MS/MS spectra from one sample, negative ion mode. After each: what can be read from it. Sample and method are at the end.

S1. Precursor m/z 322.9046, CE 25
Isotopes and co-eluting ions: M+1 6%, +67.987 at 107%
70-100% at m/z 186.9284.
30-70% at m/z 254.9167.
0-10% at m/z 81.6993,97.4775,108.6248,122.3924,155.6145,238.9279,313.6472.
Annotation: Likely inorganic or metal-containing ion. A better scan would help confirm this. Estimated probability 0.78. tR 20.7 min.

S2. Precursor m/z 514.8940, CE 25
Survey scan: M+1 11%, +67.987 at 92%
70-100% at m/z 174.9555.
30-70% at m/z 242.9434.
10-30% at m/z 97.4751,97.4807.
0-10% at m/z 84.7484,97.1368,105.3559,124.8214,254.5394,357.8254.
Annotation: Likely inorganic or metal-containing ion. A better scan would help confirm this. Estimated probability 0.78. tR 20.7 min.

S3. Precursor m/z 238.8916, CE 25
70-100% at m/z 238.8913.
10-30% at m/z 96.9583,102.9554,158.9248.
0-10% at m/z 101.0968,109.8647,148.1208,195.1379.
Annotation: Likely inorganic or metal-containing ion. A better scan would help confirm this. Estimated probability 0.78. tR 20.7 min.

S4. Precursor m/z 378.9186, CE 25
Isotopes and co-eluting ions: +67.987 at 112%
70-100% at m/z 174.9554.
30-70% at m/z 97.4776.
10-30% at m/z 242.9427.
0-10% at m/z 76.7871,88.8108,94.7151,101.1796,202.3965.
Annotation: Likely inorganic or metal-containing ion. Estimated probability 0.80. tR 20.7 min.

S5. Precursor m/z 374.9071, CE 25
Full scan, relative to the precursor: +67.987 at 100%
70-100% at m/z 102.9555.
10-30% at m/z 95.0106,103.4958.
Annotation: Likely salt cluster ion: C5H5O10ClNa5-. A better scan would help confirm this. Estimated probability 0.95. tR 20.7 min.

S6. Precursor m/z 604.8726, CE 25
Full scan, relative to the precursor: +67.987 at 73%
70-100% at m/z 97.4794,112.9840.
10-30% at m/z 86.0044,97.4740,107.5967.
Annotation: Likely inorganic or metal-containing ion. A better scan would help confirm this. Estimated probability 0.78. tR 20.8 min.

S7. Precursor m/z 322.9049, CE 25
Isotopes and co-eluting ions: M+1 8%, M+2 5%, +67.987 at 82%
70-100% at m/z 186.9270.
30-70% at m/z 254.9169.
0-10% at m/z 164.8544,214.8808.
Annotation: Likely inorganic or metal-containing ion. Estimated probability 0.65. tR 20.8 min.

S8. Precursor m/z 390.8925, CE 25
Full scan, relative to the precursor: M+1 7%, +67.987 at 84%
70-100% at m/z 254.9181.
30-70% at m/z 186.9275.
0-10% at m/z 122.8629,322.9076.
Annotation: Likely inorganic or metal-containing ion. Estimated probability 0.80. tR 20.8 min.

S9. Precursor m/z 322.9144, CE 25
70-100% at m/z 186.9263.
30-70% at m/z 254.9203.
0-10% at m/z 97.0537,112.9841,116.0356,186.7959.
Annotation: Likely inorganic or metal-containing ion. Estimated probability 0.65. The spectrum may be mixed. tR 20.8 min.

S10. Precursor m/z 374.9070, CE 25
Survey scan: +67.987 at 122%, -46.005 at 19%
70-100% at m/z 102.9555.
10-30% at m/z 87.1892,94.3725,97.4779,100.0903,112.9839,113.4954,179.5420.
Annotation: Likely salt cluster ion: C5H5O10ClNa5-. A better scan would help confirm this. Estimated probability 0.95. tR 20.9 min.

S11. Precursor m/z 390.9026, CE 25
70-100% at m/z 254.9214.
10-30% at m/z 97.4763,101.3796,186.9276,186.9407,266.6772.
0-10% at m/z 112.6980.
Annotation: Likely inorganic or metal-containing ion. Estimated probability 0.80. The spectrum may be mixed. tR 20.9 min.

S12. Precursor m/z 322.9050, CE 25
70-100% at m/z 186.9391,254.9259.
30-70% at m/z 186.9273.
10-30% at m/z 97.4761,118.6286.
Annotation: Likely inorganic or metal-containing ion. A better scan would help confirm this. Estimated probability 0.78. The spectrum may be mixed. tR 20.9 min.

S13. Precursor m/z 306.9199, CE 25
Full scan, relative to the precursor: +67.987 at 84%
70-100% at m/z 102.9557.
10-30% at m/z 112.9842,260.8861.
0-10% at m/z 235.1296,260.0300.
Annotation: Likely inorganic or metal-containing ion. Estimated probability 0.80. tR 20.9 min.

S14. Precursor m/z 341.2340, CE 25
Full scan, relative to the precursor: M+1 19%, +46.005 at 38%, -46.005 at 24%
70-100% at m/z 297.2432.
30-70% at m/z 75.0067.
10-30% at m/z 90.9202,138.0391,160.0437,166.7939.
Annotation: Composition C19H33O5-; not identified further. A better scan would help confirm this. Some main peaks are unassigned, so the spectrum may be mixed. tR 20.9 min.

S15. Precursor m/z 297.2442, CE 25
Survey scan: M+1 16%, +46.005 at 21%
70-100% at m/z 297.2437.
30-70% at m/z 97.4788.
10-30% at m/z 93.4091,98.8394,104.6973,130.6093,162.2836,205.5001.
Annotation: Best ion formula, uncertain: C18H33O3-. May be an in-source fragment. tR 20.9 min.

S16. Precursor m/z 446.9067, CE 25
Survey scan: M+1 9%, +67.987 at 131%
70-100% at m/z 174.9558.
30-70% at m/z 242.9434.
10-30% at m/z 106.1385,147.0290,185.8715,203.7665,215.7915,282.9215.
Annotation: Likely inorganic or metal-containing ion. Estimated probability 0.65. tR 21.0 min.

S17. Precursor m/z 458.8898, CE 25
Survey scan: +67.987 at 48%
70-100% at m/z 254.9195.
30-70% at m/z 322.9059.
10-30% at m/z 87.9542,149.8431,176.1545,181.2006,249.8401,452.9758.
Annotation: Likely inorganic or metal-containing ion. Estimated probability 0.65. tR 21.0 min.

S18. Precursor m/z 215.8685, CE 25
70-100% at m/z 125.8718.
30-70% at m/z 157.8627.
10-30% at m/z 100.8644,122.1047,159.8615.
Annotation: Likely inorganic or metal-containing ion. Estimated probability 0.65. tR 21.0 min.

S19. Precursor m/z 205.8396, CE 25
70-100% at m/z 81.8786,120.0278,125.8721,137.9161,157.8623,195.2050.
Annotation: Likely inorganic or metal-containing ion. Estimated probability 0.65. tR 21.0 min.

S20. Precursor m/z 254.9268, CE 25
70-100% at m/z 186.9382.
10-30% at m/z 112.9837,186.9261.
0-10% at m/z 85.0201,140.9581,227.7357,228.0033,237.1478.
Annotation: Likely inorganic or metal-containing ion. A better scan would help confirm this. Estimated probability 0.78. The spectrum may be mixed. tR 21.0 min.

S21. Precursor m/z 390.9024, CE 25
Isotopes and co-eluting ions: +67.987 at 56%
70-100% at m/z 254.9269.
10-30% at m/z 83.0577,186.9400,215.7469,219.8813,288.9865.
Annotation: Likely inorganic or metal-containing ion. Estimated probability 0.65. tR 21.0 min.

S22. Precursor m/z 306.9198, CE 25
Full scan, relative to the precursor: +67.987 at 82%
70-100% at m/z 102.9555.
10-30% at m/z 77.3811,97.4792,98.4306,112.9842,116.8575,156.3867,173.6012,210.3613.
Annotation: Likely salt cluster ion: C4H4O8ClNa4-. A better scan would help confirm this. Estimated probability 0.95. tR 21.0 min.

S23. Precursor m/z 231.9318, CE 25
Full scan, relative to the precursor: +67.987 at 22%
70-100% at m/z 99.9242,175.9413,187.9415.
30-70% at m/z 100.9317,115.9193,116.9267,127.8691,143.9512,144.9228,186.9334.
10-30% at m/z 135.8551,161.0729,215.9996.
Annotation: Likely inorganic or metal-containing ion. Estimated probability 0.80. tR 21.0 min.

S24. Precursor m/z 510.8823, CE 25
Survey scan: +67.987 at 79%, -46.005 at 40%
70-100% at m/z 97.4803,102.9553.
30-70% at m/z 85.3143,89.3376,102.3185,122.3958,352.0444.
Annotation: Likely inorganic or metal-containing ion. A better scan would help confirm this. Estimated probability 0.78. tR 21.1 min.

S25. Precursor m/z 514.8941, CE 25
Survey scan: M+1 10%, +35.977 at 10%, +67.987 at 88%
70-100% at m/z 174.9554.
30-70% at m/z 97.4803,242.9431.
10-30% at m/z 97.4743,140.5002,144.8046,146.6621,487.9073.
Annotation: Likely inorganic or metal-containing ion. A better scan would help confirm this. Estimated probability 0.78. tR 21.1 min.

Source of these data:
Species: Homo sapiens
Acquired on: Thermo Q Exactive Orbitrap
Preparation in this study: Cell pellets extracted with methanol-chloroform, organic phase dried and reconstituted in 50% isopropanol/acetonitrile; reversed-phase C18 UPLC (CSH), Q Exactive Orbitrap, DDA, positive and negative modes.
Strain: RCC4
Extract: methanol-chloroform lipid extraction
Material: renal cancer cells
Medium: DMEM with 10% fetal bovine serum
Method: negative ion mode
Genotype: STBD1 knockdown (shSTBD1)
Title: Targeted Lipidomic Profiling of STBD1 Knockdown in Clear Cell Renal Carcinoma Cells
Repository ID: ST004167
